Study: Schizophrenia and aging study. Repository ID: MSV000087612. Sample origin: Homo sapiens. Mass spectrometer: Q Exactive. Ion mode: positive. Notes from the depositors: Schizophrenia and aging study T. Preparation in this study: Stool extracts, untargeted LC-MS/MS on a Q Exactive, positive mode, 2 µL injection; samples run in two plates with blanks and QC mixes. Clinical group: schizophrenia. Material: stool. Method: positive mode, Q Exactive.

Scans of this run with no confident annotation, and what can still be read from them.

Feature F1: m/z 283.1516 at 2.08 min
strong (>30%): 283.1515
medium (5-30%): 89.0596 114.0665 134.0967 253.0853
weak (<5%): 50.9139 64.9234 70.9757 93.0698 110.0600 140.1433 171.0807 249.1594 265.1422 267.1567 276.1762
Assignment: Precursor loses H2O to 265.1422. Small ions: 140.1433 C9H18N+, 134.0967 C9H12N+, 114.0665 C4H8N3O+, 110.0600 C6H8NO+, 93.0698 C7H9+, 89.0596 C4H9O2+. Tentative formulas, best first: C11H19N6O3+ (score 0.66, explains 53%). The first would be C11H18N6O3 as [M+H]+.

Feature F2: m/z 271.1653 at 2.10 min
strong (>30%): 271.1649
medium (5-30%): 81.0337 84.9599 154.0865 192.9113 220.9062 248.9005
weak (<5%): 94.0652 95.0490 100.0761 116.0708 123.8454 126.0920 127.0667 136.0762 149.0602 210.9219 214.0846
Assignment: Ion formula probably C13H23N2O4+. A better scan would help confirm this. Estimated probability 0.77.

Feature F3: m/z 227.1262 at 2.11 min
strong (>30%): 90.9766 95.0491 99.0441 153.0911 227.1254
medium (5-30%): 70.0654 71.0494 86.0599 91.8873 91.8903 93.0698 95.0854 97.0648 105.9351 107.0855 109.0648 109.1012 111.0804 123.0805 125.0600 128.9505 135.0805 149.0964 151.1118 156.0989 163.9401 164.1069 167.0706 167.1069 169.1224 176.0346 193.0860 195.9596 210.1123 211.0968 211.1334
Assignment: Small ions: 153.0911 C9H13O2+, 123.0805 C8H11O+, 109.1012 C8H13+, 109.0648 C7H9O+, 99.0441 C5H7O2+, 95.0491 C6H7O+, 71.0494 C4H7O+, 70.0654 C4H8N+.

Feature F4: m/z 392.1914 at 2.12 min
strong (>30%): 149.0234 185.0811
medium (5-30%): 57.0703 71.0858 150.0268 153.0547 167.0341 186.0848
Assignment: Ion formula probably C17H30NO9+. Estimated probability 0.60.

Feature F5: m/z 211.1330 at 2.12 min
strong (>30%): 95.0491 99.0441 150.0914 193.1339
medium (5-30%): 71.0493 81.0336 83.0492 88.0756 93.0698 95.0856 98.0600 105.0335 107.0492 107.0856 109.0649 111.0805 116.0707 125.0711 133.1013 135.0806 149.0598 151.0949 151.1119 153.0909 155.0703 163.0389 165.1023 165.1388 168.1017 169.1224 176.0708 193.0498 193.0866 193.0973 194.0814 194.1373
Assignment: Precursor loses C2H2O to 169.1224, C4H8 to 155.0703. Likely formula C12H18O3 ([M+H]+, ion C12H19O3+). Estimated probability 0.84.

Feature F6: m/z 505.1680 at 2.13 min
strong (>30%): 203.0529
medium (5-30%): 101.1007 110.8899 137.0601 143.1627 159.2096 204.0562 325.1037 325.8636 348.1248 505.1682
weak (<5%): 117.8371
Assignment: Tentatively Hovetrichoside A, COc1cc(C(CO)C(OC2OC(CO)C(O)C(O)C2O)c2ccc(O)c(OC)c2)ccc1O or a related isomer (C23H30O11, [M+Na]+). Class: Stilbenes. Estimated probability 0.59.
Structure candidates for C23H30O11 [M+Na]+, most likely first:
- Hovetrichoside A, COc1cc(C(CO)C(OC2OC(CO)C(O)C(O)C2O)c2ccc(O)c(OC)c2)ccc1O, p=59%
- not listed, p=41%

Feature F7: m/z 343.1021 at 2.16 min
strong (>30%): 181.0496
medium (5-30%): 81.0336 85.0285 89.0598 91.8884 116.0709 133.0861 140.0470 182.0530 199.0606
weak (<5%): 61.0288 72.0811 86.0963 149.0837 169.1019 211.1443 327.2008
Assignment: Precursor loses C6H10O5 to 181.0496. Tentatively COc1cc(C(=O)OCC2OC(O)C(O)C(O)C2O)cc(OC)c1O or a related isomer (C15H20O10, [M+H-H2O]+). Estimated probability 0.50.
Structure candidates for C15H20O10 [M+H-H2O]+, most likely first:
- COc1cc(C(=O)OCC2OC(O)C(O)C(O)C2O)cc(OC)c1O, p=38%
- Benzoic acid + 1O, 2MeO, O-Hex, COc1cc(C(=O)OC2OC(CO)C(O)C(O)C2O)cc(OC)c1O, p=9%
- not listed, p=53%

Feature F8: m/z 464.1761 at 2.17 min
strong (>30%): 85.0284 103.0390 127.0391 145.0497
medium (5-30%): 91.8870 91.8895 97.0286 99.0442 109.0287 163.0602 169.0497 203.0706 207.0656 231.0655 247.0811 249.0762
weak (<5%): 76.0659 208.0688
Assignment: Tentatively COc1cc(OC2OC(COC(=O)CC(C)(O)CC(=O)O)C(O)C(O)C2O)ccc1O or a related isomer (C19H26O12, [M+NH4]+). Estimated probability 0.50.
Structure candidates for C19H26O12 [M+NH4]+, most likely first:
- COc1cc(OC2OC(COC(=O)CC(C)(O)CC(=O)O)C(O)C(O)C2O)ccc1O, p=28%
- not listed, p=72%

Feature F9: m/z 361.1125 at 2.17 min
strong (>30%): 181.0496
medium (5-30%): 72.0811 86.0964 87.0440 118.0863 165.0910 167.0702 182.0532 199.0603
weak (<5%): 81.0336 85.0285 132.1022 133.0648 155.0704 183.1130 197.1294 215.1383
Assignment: Precursor loses C6H12O6 to 181.0496. Tentatively COc1cc(C(=O)OCC2OC(O)C(O)C(O)C2O)cc(OC)c1O or a related isomer (C15H20O10, [M+H]+). Estimated probability 0.50.
Structure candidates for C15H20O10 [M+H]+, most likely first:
- COc1cc(C(=O)OCC2OC(O)C(O)C(O)C2O)cc(OC)c1O, p=29%
- not listed, p=71%

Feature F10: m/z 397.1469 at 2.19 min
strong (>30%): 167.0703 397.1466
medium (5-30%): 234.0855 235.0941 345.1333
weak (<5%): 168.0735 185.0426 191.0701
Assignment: Precursor loses C6H10O5 to 235.0941. Tentatively Dihydrosyringin, COc1cc(CCCO)cc(OC)c1OC1OC(CO)C(O)C(O)C1O or a related isomer (C17H26O9, [M+Na]+). A better scan would help confirm this. Estimated probability 0.51.
Structure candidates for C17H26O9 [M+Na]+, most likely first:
- Dihydrosyringin, COc1cc(CCCO)cc(OC)c1OC1OC(CO)C(O)C(O)C1O, p=35%
- not listed, p=65%

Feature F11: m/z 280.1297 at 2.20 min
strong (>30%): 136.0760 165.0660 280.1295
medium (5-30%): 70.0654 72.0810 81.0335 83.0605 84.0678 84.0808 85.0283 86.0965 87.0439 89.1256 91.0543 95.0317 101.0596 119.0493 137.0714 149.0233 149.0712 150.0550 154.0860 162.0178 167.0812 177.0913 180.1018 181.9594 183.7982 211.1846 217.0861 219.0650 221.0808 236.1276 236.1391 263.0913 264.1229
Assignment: Precursor loses CO2 to 236.1391. Small ions: 167.0812 C8H11N2O2+, 154.0860 C8H12NO2+, 136.0760 C8H10NO+, 91.0543 C7H7+, 87.0439 C4H7O2+, 86.0965 C5H12N+, 83.0605 C4H7N2+, 81.0335 C5H5O+. Tentative formulas, best first: C13H18N3O4+ (score 0.12, explains 89%).

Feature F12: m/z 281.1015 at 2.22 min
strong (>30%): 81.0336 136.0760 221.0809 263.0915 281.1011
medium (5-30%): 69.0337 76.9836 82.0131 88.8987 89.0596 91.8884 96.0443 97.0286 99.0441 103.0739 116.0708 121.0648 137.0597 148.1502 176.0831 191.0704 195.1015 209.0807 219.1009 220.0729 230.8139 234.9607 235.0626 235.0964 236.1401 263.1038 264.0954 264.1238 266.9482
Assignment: Precursor loses H2O to 263.0915, CH2O2 to 235.0964, C2H4O2 to 221.0809, C3H2O3 to 195.1015. Ion formula probably C14H17O6+. Estimated probability 0.59.

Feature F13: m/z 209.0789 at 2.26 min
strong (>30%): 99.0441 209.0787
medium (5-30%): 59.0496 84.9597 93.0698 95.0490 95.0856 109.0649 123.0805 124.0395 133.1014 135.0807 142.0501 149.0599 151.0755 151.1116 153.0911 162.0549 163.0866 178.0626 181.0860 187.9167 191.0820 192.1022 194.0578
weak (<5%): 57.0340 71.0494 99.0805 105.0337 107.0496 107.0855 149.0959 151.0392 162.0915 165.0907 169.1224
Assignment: Ion formula probably C9H14NaO4+. The call may need more than this one scan. Estimated probability 0.62.

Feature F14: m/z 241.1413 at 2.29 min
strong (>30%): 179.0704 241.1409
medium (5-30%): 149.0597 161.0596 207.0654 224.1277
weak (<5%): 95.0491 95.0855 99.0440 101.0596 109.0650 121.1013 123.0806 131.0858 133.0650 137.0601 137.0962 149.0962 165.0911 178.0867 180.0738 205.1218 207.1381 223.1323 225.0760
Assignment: The ion is C11H22NaO4+. This ion alone may not settle the call.

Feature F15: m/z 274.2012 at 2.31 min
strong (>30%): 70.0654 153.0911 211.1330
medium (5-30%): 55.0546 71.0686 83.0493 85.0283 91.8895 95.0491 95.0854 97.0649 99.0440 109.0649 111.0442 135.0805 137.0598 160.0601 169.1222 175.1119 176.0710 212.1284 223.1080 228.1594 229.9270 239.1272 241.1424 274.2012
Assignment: Ion formula probably C14H28NO4+. Estimated probability 0.63.

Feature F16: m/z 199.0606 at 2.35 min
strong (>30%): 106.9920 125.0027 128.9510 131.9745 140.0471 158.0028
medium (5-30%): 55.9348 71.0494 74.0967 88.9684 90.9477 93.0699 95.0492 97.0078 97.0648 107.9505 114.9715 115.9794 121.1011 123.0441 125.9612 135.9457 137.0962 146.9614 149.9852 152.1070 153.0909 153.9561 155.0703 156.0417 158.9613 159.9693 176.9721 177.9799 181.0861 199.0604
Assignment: Precursor loses CO2 to 155.0703. Likely formula C9H10O5 ([M+H]+, ion C9H11O5+). Some main peaks are unassigned, so the spectrum may be mixed.
